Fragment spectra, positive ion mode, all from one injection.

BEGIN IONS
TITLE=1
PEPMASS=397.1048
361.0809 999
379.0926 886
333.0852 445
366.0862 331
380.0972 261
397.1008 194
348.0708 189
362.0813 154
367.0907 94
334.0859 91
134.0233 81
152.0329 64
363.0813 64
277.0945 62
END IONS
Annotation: Neutral losses: H2O to 379.0926, 2 H2O to 361.0809, CH2O2 + H2O to 333.0852. Retention time: 260 s.

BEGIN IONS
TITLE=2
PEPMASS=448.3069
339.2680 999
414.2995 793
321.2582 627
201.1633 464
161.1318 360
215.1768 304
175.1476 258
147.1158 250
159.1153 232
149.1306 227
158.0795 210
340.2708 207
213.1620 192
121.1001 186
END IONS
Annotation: The ion is C26H42NO5+. Retention time: 286 s.

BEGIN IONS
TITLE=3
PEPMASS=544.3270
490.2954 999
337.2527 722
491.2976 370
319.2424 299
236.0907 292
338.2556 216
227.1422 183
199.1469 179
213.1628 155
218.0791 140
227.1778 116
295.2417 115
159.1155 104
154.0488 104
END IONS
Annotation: Ion C31H46NO7+, likely [M+H]+ of C31H45NO7; structure open. Retention time: 289 s.

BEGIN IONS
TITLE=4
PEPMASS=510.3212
492.3112 999
236.0904 945 C12H14NO4+
177.1258 700 C12H17O+
339.2676 600
218.0806 564
135.1154 532 C10H15+
149.1307 489 C11H17+
161.1313 464 C12H17+
136.0382 440 C7H6NO2+
147.1152 437 C11H15+
493.3143 398
121.1003 386 C9H13+
175.1473 369 C13H19+
133.0996 366 C10H13+
END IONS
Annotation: Best ion formula, uncertain: C31H44NO5+. Retention time: 297 s.
Structure candidates for C31H45NO6 [M+H-H2O]+, most likely first: 20% CC(CCC(=O)Nc1ccc(O)c(C(=O)O)c1)C1CCC2C3CCC4CC(O)CCC4(C)C3CC(O)C12C (in silico) | 80% not listed

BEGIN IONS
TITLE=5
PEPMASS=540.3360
490.2957 999 C28H44NO4S+ loss of CH6O2
337.2528 653 C21H37OS+
236.0903 393 C12H14NO4+
319.2379 269
218.0774 223
504.3166 221
227.1771 196 C17H23+
145.0990 159 C11H13+
491.2973 144
213.1644 137 C13H25S+
241.1942 137 C18H25+
147.1157 131 C11H15+
227.1402 130 C16H19O+
208.0603 125
END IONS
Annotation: Best ion formula, uncertain: C29H50NO6S+. Class: Steroids and steroid derivatives. Retention time: 302 s.

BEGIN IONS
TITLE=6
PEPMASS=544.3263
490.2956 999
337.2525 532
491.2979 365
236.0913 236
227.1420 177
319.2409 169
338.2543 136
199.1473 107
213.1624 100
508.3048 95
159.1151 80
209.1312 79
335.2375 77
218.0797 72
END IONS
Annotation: The ion is C31H46NO7+. Retention time: 323 s.

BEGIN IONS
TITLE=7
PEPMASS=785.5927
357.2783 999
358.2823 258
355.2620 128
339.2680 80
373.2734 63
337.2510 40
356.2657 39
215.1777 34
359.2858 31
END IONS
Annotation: The ion is C48H81O8+. Retention time: 361 s.

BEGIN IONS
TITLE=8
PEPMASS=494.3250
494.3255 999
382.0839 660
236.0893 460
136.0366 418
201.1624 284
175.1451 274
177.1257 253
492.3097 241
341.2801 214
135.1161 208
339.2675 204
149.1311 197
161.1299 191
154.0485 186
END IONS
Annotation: By mass alone: 149.1311 C11H17+, 135.1161 C10H15+. Retention time: 361 s.

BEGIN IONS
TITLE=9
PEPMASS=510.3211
492.3106 999
236.0898 893 C12H14NO4+
201.1633 877
339.2675 586
215.1775 503 C16H23+
177.1268 447 C12H17O+
218.0805 401 C12H12NO3+
147.1156 388 C11H15+
161.1314 370 C12H17+
175.1464 345 C13H19+
135.1147 319 C10H15+
321.2566 315 C24H33+
493.3131 311
159.1145 302 C12H15+
END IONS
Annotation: Best ion formula, uncertain: C31H44NO5+. Retention time: 365 s.

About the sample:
Organism or sample type: Homo sapiens
Instrument: impact
Treatment: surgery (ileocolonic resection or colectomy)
Material: feces
Clinical group: Crohn's disease
Study: SEED Grants - IBD Fecal
